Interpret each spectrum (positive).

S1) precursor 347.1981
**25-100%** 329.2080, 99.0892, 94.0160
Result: Ion formula C19H32KO3+; adduct and structure open. This ion alone may not settle the call. Retention 453 s.

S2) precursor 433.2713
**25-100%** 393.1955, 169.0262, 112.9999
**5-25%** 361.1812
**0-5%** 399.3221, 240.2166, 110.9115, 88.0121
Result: Tentative composition C27H38NaO3+. This ion alone may not settle the call. Estimated probability 0.84. Retention 455 s.
Annotated peaks: m/z 169.0262 C9H6NaO2+

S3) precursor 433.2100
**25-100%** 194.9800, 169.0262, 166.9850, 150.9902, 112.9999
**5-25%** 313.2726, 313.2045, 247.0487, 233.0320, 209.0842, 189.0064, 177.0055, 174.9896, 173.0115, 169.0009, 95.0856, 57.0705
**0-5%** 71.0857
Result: Candidate ion formulas, none certain: C20H34ClN2O6+ (score 0.13, explains 89%). Small ions: 95.0856 C7H11+, 57.0705 C4H9+. Retention 459 s.

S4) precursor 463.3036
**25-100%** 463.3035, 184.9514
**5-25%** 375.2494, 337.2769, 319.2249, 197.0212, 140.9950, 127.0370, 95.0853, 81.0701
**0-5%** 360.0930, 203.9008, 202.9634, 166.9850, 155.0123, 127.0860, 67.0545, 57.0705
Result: Small ions: 95.0853 C7H11+, 81.0701 C6H9+, 67.0545 C5H7+, 57.0705 C4H9+. Retention 459 s.

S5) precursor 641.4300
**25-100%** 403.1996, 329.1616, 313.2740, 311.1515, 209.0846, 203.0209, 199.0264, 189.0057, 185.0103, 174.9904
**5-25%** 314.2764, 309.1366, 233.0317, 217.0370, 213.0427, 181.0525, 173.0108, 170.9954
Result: Unassigned. Retention 462 s.

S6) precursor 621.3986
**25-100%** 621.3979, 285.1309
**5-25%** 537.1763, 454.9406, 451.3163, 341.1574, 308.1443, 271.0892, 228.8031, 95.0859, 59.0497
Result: Small ions: 95.0859 C7H11+, 59.0497 C3H7O+. Retention 463 s.

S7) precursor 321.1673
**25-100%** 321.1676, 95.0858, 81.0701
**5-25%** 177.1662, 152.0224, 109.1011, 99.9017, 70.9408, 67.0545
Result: Small ions: 109.1011 C8H13+, 95.0858 C7H11+, 81.0701 C6H9+, 67.0545 C5H7+. Retention 477 s.

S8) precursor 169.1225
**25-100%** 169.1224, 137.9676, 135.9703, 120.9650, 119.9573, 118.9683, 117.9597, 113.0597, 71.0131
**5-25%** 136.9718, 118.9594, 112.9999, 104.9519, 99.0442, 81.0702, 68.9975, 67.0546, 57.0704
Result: Ion C10H17O2+, likely [M+H]+ of C10H16O2; structure open. Some main peaks are unassigned, so the spectrum may be mixed. Retention 484 s.

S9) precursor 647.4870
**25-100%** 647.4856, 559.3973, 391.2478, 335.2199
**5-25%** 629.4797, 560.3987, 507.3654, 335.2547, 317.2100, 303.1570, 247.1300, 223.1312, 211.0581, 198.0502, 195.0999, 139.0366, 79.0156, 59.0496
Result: Ion C37H68NaO7+, likely [M+Na]+ of C37H68O7; structure open. Estimated probability 0.75. Retention 582 s.
Annotated peaks: m/z 59.0496 C3H7O+; m/z 79.0156 C3H4NaO+; m/z 139.0366 C5H8NaO3+; m/z 195.0999 C9H16NaO3+; m/z 211.0581 C8H12NaO5+; m/z 223.1312 C11H20NaO3+; m/z 247.1300 C13H20NaO3+; m/z 303.1570 C16H24NaO4+; m/z 317.2100 C18H30NaO3+; m/z 335.2199 C18H32NaO4+; m/z 507.3654 C28H52NaO6+; m/z 559.3973 C32H56NaO6+; m/z 647.4856 C37H68NaO7+ (precursor)

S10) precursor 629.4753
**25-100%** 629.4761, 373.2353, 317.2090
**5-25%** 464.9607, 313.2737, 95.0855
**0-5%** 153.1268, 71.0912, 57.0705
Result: Tentative composition C37H66NaO6+. Retention 591 s.
Annotated peaks: m/z 57.0705 C4H9+; m/z 95.0855 C7H11+; m/z 153.1268 C10H17O+; m/z 313.2737 C19H37O3+; m/z 317.2090 C18H30NaO3+; m/z 373.2353 C21H34NaO4+; m/z 629.4761 C37H66NaO6+ (precursor)

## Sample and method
Sample origin: Mus musculus
Instrument: Q Exactive
Material: ileum
Extract: methanol-water (1:1)
Method: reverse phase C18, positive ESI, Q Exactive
Title: ABX 3D Mouse Plates 1-16
Keywords: 3DMouse
MassIVE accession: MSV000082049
